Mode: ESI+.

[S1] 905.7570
67.055 7 C5H7+
69.071 9 C5H9+
71.086 5 C5H11+
81.070 13 C6H9+
83.086 10 C6H11+
89.060 5
93.070 4 C7H9+
95.086 13 C7H11+
97.102 7 C7H13+
109.102 10 C8H13+
121.102 5 C9H13+
123.117 7 C9H15+
133.086 6
135.117 5 C10H15+
601.519 9
603.535 9
604.539 6
605.549 10 C37H74NaO4+
606.547 14
623.500 16 C39H68NaO4+
625.516 9
905.755 100 C57H102NaO6+ (precursor)
Result: Ion formula probably C57H102NaO6+. It comes off at 1053 s.

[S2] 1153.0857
81.070 56 C6H9+
83.086 46 C6H11+
93.070 20 C7H9+
94.029 13
95.086 76 C7H11+
97.101 52 C7H13+
109.101 44 C8H13+
111.117 25 C8H15+
121.101 19 C9H13+
123.117 15 C9H15+
135.116 26 C10H15+
265.252 17
517.526 14
560.671 13
601.521 66
603.538 18
616.861 14
629.549 82
825.771 41 C55H101O4+
827.781 38
853.797 79
855.816 100 C57H107O4+
Result: Ion formula probably C75H142NO6+. It comes off at 1054 s.

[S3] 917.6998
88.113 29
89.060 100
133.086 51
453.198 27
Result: Ion formula probably C57H98KO6+. It comes off at 1062 s.

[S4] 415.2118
119.086 100 C9H11+
Result: Ion formula probably C24H31O6+. (p = 0.78). It comes off at 1068 s.
Candidates, with the chance of each: Schizandrin, COc1cc2c(c(OC)c1OC)-c1c(cc(OC)c(OC)c1OC)CC(C)(O)C(C)C2 as [M+H-H2O]+, p=30% | Dimethyldibenzylidene sorbitol, Cc1ccc(C2OC3COC(c4ccc(C)c(C)c4)OC3C(C(O)CO)O2)cc1C as [M+H]+, p=8% | CCc1ccc(C2OC3COC(c4ccc(CC)cc4)OC3C(C(O)CO)O2)cc1 as [M+H]+, p=7% | something else, p=55%

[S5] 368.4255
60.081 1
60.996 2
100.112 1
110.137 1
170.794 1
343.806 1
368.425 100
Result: Ion formula probably C25H54N+. This scan alone may not settle the call. It comes off at 1084 s.

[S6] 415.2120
60.997 3
119.086 100 C9H11+
Result: Ion formula probably C24H31O6+. (p = 0.52). It comes off at 1099 s.
Candidates for C24H30O6 [M+H]+, with the chance of each: Dimethyldibenzylidene sorbitol, Cc1ccc(C2OC3COC(c4ccc(C)c(C)c4)OC3C(C(O)CO)O2)cc1C, p=22% | CCc1ccc(C2OC3COC(c4ccc(CC)cc4)OC3C(C(O)CO)O2)cc1, p=4% | something else, p=74%

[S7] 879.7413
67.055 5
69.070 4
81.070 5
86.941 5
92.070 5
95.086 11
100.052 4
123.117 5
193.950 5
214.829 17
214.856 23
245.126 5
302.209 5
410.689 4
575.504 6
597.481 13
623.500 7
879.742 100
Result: The ion is C55H100NaO6+. This scan alone may not settle the call. It comes off at 1130 s.

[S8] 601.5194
55.055 27 C4H7+
57.071 15 C4H9+
67.055 68 C5H7+
69.071 41 C5H9+
79.055 20 C6H7+
81.070 96 C6H9+
83.086 42 C6H11+
89.060 12
93.070 28 C7H9+
95.086 78 C7H11+
97.102 30 C7H13+
107.086 20 C8H11+
109.102 46 C8H13+
111.118 15 C8H15+
121.102 32 C9H13+
123.117 23 C9H15+
135.117 29 C10H15+
215.861 52
245.227 11 C18H29+
263.238 17 C18H31O+
265.252 14
601.519 100 C39H69O4+ (precursor)
Result: C39H69O4+; most likely C39H70O5 as [M+H-H2O]+. No structure assigned. Likely class: Glycerolipids. (p = 0.89). It comes off at 1141 s.

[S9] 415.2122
119.086 100 C9H11+
215.858 4
Result: Ion formula probably C24H31O6+. (p = 0.50). It comes off at 1167 s.
Candidates for C24H30O6 [M+H]+, with the chance of each: Dimethyldibenzylidene sorbitol, Cc1ccc(C2OC3COC(c4ccc(C)c(C)c4)OC3C(C(O)CO)O2)cc1C, p=11% | CCc1ccc(C2OC3COC(c4ccc(CC)cc4)OC3C(C(O)CO)O2)cc1, p=5% | something else, p=84%

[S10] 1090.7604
86.097 24 C5H12N+
100.113 58 C6H14N+
114.092 53 C6H12NO+
128.107 29 C7H14NO+
142.086 89 C7H12NO2+
156.102 56 C8H14NO2+
171.149 28 C9H19N2O+
199.144 77 C10H19N2O2+
210.149 25 C12H20NO2+
214.922 28
224.164 100 C11H20N4O+•
228.134 22 C8H16N6O2+•
270.181 28 C13H24N3O3+
298.212 43 C11H24N9O+
323.233 27
341.218 25
355.234 23
397.282 28
425.312 54
567.386 22
581.406 16
694.487 28
Result: C55H100N11O11+; most likely C55H99N11O11 as [M+H]+. No structure assigned. (p = 0.78). It comes off at 1186 s.
Candidates for C55H99N11O11 [M+H]+, with the chance of each: CCC1NC(=O)CN(C)C(=O)C(C(C)C)N(C)C(=O)C(CC(C)C)N(C)C(=O)C(CC(C)C)N(C)C(=O)C(C)NC(=O)C(C)NC(=O)C(CC(C)C)N(C)C(=O)C(C(C)C)NC(=O)C(CC(C)C)N(C)C(=O)CN(C)C1=O, p=17% | something else, p=83%

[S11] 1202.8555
100.113 56 C6H14N+
114.092 27 C6H12NO+
128.107 29 C7H14NO+
142.087 41 C7H12NO2+
156.102 34 C8H14NO2+
156.138 39 C9H18NO+
166.124 25 C10H16NO+
171.150 34 C9H19N2O+
194.118 34 C11H16NO2+
199.145 83 C10H19N2O2+
210.149 39 C12H20NO2+
224.164 100 C11H20N4O+•
270.183 22
298.213 67 C15H28N3O3+
322.214 23 C17H28N3O3+
323.233 42 C18H31N2O3+
354.275 22
397.282 47
425.314 90
524.384 21
675.478 35
1184.839 23 C62H110N11O11+ loss of H2O
Result: C62H112N11O12+; most likely C62H111N11O12 as [M+H]+. No structure assigned. Likely class: Peptidomimetics. This scan alone may not settle the call. (p = 0.93). It comes off at 1190 s.

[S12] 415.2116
119.086 100 C9H11+
215.838 3
215.863 2
Result: Ion formula probably C24H31O6+. (p = 0.66). It comes off at 1191 s.
Candidates for C24H30O6 [M+H]+, with the chance of each: Dimethyldibenzylidene sorbitol, Cc1ccc(C2OC3COC(c4ccc(C)c(C)c4)OC3C(C(O)CO)O2)cc1C, p=16% | CCc1ccc(C2OC3COC(c4ccc(CC)cc4)OC3C(C(O)CO)O2)cc1, p=6% | something else, p=78%

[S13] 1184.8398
100.113 74 C6H14N+
114.092 32 C6H12NO+
128.107 25 C7H14NO+
138.128 16 C9H16N+
142.087 40 C7H12NO2+
156.102 49 C8H14NO2+
171.149 38 C9H19N2O+
194.117 25 C9H14N4O+•
199.144 77 C10H19N2O2+
210.150 29 C12H20NO2+
223.181 30 C13H23N2O+
224.165 100 C13H22NO2+
251.176 49 C14H23N2O2+
298.211 58 C11H24N9O+
322.212 62 C13H24N9O+
323.233 48
397.280 20
425.312 60
449.310 32
524.379 19
548.385 22
675.476 41
Result: [M+H]+ of C62H109N11O11; a weak lead is CC=CCC(C)C=C1C(=O)NC(CC)C(=O)N(C)CC(=O)N(C)C(CC(C)C)C(=O)NC(C(C)C)C(=O)N(C)C(CC(C)C)C(=O)NC(C)C(=O)NC(C)C(=O)N(C)C(CC(C)C)C(=O)N(C)C(CC(C)C)C(=O)N(C)C(C(C)C)C(=O)N1C or something close to it. (p = 0.52). It comes off at 1194 s.
Candidates, with the chance of each: CC=CCC(C)C=C1C(=O)NC(CC)C(=O)N(C)CC(=O)N(C)C(CC(C)C)C(=O)NC(C(C)C)C(=O)N(C)C(CC(C)C)C(=O)NC(C)C(=O)NC(C)C(=O)N(C)C(CC(C)C)C(=O)N(C)C(CC(C)C)C(=O)N(C)C(C(C)C)C(=O)N1C as [M+H]+, p=21% | CC=CCC(C)C1CC(C)C2C(=O)N(C)C1C(=O)NC(CC)C(=O)N(C)CC(=O)N(C)C(CC(C)C)C(=O)NC(C(C)C)C(=O)N(C)C(CC(C)C)C(=O)NC(C)C(=O)NC(C)C(=O)N(C)C(CC(C)C)C(=O)N(C)C(CC(C)C)C(=O)N2C as [M+H]+, p=5% | Isocyclosporin A, CC=CCC(C)C1OC(=O)C(C(C)C)N(C)C(=O)C(CC(C)C)N(C)C(=O)C(CC(C)C)N(C)C(=O)C(C)NC(=O)C(C)NC(=O)C(CC(C)C)N(C)C(=O)C(C(C)C)NC(=O)C(CC(C)C)N(C)C(=O)CN(C)C(=O)C(CC)NC(=O)C1NC as [M+H-H2O]+, p=3% | something else, p=71%

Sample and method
Organism: Mus musculus
Instrument: Thermo Q Exactive HF-X Orbitrap
Preparation in this study: Flash-frozen liver crushed, extracted with water/methanol/MTBE with EquiSplash internal standard, reconstituted in IPA; RP C18 BEH LC, positive/negative switching, top 5 DDA on Q Exactive.
Extract: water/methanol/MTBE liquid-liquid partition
Strain: C57BL/6J
Method: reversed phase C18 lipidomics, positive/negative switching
Genotype: p53 K316P mutant
Material: liver
Title: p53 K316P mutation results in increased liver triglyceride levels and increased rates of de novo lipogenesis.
